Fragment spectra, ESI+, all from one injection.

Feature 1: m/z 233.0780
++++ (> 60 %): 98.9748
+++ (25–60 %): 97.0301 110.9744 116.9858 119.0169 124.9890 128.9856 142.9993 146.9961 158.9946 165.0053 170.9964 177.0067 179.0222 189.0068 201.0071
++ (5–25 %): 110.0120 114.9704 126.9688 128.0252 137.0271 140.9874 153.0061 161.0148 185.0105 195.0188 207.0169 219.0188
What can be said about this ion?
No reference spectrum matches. No confident formula. Retention 0.2 min.

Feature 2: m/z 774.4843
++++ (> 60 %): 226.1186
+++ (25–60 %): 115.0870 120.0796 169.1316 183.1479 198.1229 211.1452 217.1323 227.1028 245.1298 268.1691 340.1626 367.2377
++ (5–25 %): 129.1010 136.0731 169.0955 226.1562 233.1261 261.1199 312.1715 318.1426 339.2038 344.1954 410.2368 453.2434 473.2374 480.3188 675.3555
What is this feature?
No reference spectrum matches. No confident formula. Low-mass fragments fit 115.0870 C5H11N2O+. Retention 4.7 min.

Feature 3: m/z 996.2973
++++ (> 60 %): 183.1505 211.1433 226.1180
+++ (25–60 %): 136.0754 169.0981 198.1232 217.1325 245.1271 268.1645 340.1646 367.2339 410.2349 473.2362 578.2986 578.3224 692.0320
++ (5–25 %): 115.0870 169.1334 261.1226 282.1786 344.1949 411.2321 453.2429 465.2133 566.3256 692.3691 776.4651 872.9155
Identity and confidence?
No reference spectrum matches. No confident formula. Low-mass fragments fit 115.0870 C5H11N2O+. Retention 4.7 min.

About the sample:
Source: Homo sapiens
Mass spectrometer: maXis
This injection: clinical group: healthy; method: positive ESI, C18 RP-UPLC, maXis Impact, 5 uL injection; material: breast milk; extract: methanol-water (4:1)
MassIVE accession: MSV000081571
